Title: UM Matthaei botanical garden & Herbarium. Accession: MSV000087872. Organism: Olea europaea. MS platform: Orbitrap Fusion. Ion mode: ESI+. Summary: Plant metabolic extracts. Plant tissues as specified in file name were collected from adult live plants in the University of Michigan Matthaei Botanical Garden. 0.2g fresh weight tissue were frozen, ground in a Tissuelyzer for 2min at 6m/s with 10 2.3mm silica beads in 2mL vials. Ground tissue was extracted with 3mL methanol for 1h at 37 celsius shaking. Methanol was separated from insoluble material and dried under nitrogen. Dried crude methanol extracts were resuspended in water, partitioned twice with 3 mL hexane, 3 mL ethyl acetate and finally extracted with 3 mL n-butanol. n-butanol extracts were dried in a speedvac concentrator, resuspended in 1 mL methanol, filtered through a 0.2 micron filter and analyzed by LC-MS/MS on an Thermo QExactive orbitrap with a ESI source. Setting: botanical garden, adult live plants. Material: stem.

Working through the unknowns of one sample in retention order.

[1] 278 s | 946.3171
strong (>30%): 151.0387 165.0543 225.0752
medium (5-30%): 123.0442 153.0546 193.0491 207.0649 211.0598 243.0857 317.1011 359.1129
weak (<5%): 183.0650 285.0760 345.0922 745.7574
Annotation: Likely formula C41H52O24 ([M+NH4]+, ion C41H56NO24+). This scan alone may not settle the call.

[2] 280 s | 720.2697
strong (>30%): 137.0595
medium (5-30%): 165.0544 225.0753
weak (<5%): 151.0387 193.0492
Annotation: Tentatively CC=C1C(OC2OC(CO)C(O)C(O)C2O)OC=C(C(=O)OC)C1CC(=O)OCCc1ccc(O)c(OC2OC(CO)C(O)C(O)C2O)c1 or a related isomer (C31H42O18, [M+NH4]+). Likely class: Prenol lipids.
Candidates for C31H42O18 [M+NH4]+, with the chance of each: CC=C1C(OC2OC(CO)C(O)C(O)C2O)OC=C(C(=O)OC)C1CC(=O)OCCc1ccc(O)c(OC2OC(CO)C(O)C(O)C2O)c1, p=0.27 | CC=C1C(OC2OC(CO)C(O)C(O)C2O)OC=C(C(=O)OC)C1CC(=O)OCCc1ccc(OC2OC(CO)C(O)C(O)C2O)c(O)c1, p=0.13 | not listed, p=0.60

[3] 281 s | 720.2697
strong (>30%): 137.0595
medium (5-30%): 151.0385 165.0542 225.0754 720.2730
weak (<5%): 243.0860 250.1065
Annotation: Tentatively CC=C1C(OC2OC(CO)C(O)C(O)C2O)OC=C(C(=O)OC)C1CC(=O)OCCc1ccc(O)c(OC2OC(CO)C(O)C(O)C2O)c1 or a related isomer (C31H42O18, [M+NH4]+).
Candidates for C31H42O18 [M+NH4]+, with the chance of each: CC=C1C(OC2OC(CO)C(O)C(O)C2O)OC=C(C(=O)OC)C1CC(=O)OCCc1ccc(O)c(OC2OC(CO)C(O)C(O)C2O)c1, p=0.27 | CC=C1C(OC2OC(CO)C(O)C(O)C2O)OC=C(C(=O)OC)C1CC(=O)OCCc1ccc(OC2OC(CO)C(O)C(O)C2O)c(O)c1, p=0.13 | not listed, p=0.60

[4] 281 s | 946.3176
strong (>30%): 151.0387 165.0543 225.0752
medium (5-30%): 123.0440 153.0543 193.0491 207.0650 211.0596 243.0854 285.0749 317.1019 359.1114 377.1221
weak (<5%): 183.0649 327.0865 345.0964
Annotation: Likely formula C41H52O24 ([M+NH4]+, ion C41H56NO24+). This scan alone may not settle the call.

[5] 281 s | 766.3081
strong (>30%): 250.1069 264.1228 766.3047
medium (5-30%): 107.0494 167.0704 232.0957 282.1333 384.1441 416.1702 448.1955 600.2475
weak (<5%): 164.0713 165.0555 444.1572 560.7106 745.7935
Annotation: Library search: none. No formula scored well. Fragments with one fitting formula: 167.0704 C9H11O3+, 107.0494 C7H7O+.

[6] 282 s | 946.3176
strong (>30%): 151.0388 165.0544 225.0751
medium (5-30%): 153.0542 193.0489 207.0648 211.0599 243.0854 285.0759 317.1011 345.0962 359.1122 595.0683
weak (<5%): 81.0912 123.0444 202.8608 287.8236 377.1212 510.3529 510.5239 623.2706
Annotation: Likely formula C41H52O24 ([M+NH4]+, ion C41H56NO24+). This scan alone may not settle the call.

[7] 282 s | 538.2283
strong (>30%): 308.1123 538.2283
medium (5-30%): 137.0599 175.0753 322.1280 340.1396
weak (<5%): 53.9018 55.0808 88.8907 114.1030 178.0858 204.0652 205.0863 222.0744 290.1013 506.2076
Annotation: The ion is C26H36NO11+. This scan alone may not settle the call.

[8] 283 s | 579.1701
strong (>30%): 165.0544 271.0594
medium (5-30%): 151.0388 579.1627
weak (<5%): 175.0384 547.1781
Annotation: Fragments: 271.0594 C15H11O5+, 175.0384 C10H7O3+, 165.0544 C9H9O3+, 151.0388 C8H7O3+. Tentatively Rhoifolin, CC1OC(OC2C(Oc3cc(O)c4c(=O)cc(-c5ccc(O)cc5)oc4c3)OC(CO)C(O)C2O)C(O)C(O)C1O or a related isomer (C27H30O14, [M+H]+).
Candidates, with the chance of each: Rhoifolin, CC1OC(OC2C(Oc3cc(O)c4c(=O)cc(-c5ccc(O)cc5)oc4c3)OC(CO)C(O)C2O)C(O)C(O)C1O as [M+H]+, p=0.44 | pelargonidin-3-O-rutinoside, CC1OC(OCC2OC(Oc3cc4c(O)cc(O)cc4[o+]c3-c3ccc(O)cc3)C(O)C(O)C2O)C(O)C(O)C1O as [M]+, p=0.05 | not listed, p=0.51

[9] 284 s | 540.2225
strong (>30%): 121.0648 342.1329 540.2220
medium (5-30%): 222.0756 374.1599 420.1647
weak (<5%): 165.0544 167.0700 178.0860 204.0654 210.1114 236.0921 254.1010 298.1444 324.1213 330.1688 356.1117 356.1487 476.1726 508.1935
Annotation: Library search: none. Ranked ion formulas (unconfirmed): C29H34NO9+ (score 0.75, explains 92%). Fragments with one fitting formula: 121.0648 C8H9O+.

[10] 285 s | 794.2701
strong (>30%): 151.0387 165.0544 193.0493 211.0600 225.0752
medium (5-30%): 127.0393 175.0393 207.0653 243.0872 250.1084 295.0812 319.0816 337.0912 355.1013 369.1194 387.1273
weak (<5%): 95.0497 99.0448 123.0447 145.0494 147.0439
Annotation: Likely formula C33H44O21 ([M+NH4]+, ion C33H48NO21+).

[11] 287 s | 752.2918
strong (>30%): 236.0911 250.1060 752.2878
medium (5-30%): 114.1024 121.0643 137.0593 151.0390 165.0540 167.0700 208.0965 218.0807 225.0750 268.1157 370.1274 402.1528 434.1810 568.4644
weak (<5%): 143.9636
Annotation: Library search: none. Ranked ion formulas (unconfirmed): C39H46NO14+ (score 0.32, explains 89%). Fragments with one fitting formula: 121.0643 C8H9O+, 114.1024 C5H12N3+.

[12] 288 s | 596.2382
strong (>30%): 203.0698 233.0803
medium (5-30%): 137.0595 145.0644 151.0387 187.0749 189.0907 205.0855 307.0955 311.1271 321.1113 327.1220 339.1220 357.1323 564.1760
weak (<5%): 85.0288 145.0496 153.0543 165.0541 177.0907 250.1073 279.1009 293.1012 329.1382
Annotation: Best ion formula, uncertain: C27H40NaO13+. What was isolated is the M+1 isotope of that ion.

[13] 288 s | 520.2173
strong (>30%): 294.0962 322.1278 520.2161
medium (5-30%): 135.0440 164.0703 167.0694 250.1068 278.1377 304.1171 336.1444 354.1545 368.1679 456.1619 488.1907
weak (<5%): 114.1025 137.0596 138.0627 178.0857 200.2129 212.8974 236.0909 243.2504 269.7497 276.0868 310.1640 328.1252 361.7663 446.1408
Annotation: Likely formula C26H33NO10 ([M+H]+, ion C26H34NO10+). This scan alone may not settle the call.

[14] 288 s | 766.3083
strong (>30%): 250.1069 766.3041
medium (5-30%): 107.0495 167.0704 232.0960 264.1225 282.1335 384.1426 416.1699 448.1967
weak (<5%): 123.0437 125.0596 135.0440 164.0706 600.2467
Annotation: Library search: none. No formula scored well. Fragments with one fitting formula: 167.0704 C9H11O3+, 107.0495 C7H7O+.

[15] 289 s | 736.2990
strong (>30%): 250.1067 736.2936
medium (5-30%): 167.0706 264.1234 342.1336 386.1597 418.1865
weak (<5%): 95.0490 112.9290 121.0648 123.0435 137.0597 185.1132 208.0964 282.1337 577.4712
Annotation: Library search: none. No formula scored well. Fragments with one fitting formula: 167.0706 C9H11O3+.

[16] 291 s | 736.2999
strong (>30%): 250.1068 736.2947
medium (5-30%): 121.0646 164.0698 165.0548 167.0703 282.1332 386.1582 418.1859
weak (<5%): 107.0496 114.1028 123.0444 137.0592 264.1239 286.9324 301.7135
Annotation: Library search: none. No formula scored well. Fragments with one fitting formula: 167.0703 C9H11O3+, 123.0444 C7H7O2+, 121.0646 C8H9O+.
